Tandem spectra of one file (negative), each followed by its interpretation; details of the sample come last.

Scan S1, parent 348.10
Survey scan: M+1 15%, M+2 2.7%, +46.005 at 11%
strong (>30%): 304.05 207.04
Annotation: [M-H]- of C16H19N3O4S; a weak lead is Ampicillin, CC1(C)SC2C(NC(=O)C(N)c3ccccc3)C(=O)N2C1C(=O)O or something close to it. This scan alone may not settle the call. Eluted at 35.8 min. CE 35.
Structure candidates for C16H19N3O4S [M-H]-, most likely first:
Ampicillin, CC1(C)SC2C(NC(=O)C(N)c3ccccc3)C(=O)N2C1C(=O)O (56%)
CC1(C)SC2CN(NC(=O)Cc3ccccc3)C(=O)N2C1C(=O)O (6%)
Penicillin T, CC1(C)SC2C(NC(=O)Cc3ccc(N)cc3)C(=O)N2C1C(=O)O (6%)
cephradine, CC1=C(C(=O)O)N2C(=O)C(NC(=O)C(N)C3=CCC=CC3)C2SC1 (4%)
other (28%)

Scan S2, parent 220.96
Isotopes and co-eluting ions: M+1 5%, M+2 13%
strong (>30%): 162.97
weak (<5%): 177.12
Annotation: Ion formula probably C8H5Cl2O3-. What was isolated is the M+2 isotope of that ion. Eluted at 35.8 min. CE 35.

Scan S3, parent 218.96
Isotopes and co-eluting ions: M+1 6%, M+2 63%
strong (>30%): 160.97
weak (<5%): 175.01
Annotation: Ion formula C8H5Cl2O3-; adduct and structure open. This scan alone may not settle the call. Eluted at 35.8 min. CE 35.

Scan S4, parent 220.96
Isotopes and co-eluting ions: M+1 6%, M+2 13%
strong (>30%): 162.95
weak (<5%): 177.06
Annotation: Ion formula C8H5Cl2O3-; adduct and structure open. What was isolated is the M+2 isotope of that ion. Eluted at 35.8 min. CE 35.

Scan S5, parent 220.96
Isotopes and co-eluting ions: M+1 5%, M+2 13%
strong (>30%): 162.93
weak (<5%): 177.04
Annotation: Ion formula probably C8H5Cl2O3-. What was isolated is the M+2 isotope of that ion. Eluted at 35.7 min. CE 35.

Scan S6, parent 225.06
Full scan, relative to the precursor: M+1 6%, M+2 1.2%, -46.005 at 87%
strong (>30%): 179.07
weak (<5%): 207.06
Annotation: Ion formula probably C7H13O8-. This scan alone may not settle the call. Eluted at 35.8 min. CE 35.

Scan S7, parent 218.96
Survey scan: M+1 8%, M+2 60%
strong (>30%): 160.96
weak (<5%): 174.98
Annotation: [M-H]- of C8H6Cl2O3; a weak lead is 2,4-Dichlorophenoxyacetic acid, O=C(O)COc1ccc(Cl)cc1Cl or something close to it. Class: Benzene and substituted derivatives. Eluted at 35.7 min. CE 35.
Structure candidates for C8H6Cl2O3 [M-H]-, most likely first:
2,4-Dichlorophenoxyacetic acid, O=C(O)COc1ccc(Cl)cc1Cl (42%)
other (58%)

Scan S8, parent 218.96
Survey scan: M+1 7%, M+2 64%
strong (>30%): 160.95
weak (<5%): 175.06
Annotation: Ion formula probably C8H5Cl2O3-. This scan alone may not settle the call. Eluted at 35.7 min. CE 35.

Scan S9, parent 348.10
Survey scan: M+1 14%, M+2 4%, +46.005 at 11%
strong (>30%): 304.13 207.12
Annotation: Ion formula probably C16H18N3O4S-. This scan alone may not settle the call. Eluted at 35.8 min. CE 35.

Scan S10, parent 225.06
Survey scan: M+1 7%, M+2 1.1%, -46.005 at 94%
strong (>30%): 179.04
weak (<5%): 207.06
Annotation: Ion formula probably C7H13O8-. This scan alone may not settle the call. Eluted at 35.8 min. CE 35.

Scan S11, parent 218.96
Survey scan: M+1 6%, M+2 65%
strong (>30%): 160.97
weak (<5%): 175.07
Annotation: Ion formula C8H5Cl2O3-; adduct and structure open. This scan alone may not settle the call. Eluted at 35.8 min. CE 35.

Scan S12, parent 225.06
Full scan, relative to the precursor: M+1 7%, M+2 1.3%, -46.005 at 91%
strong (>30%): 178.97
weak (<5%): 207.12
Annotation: Ion formula probably C7H13O8-. Eluted at 35.7 min. CE 35.

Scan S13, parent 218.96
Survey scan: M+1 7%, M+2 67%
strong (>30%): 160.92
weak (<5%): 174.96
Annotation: Ion formula probably C8H5Cl2O3-. This scan alone may not settle the call. Eluted at 35.8 min. CE 35.

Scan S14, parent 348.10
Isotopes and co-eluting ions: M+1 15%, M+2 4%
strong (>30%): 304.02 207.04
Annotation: [M-H]- of C16H19N3O4S; a weak lead is Ampicillin, CC1(C)SC2C(NC(=O)C(N)c3ccccc3)C(=O)N2C1C(=O)O or something close to it. This scan alone may not settle the call. Eluted at 35.7 min. CE 35.
Structure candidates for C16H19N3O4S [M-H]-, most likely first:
Ampicillin, CC1(C)SC2C(NC(=O)C(N)c3ccccc3)C(=O)N2C1C(=O)O (56%)
CC1(C)SC2CN(NC(=O)Cc3ccccc3)C(=O)N2C1C(=O)O (3%)
CC1(C(=O)O)CSC2C(NC(=O)C(N)c3ccccc3)C(=O)N2C1 (3%)
other (38%)

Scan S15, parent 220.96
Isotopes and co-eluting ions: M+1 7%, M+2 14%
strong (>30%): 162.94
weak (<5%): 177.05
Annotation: Ion formula probably C8H5Cl2O3-. What was isolated is the M+2 isotope of that ion. Eluted at 35.8 min. CE 35.

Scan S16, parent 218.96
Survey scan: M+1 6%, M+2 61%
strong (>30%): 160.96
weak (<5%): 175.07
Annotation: Ion formula C8H5Cl2O3-; adduct and structure open. This scan alone may not settle the call. Eluted at 35.7 min. CE 35.

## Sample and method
Listed for the study as a whole: Jatropha curcas, blank sample
MS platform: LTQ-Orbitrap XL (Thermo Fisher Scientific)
This injection: organism: Jatropha curcas; isolate: KDRI2022_SE15_JC0004; tissue: fruit
Study: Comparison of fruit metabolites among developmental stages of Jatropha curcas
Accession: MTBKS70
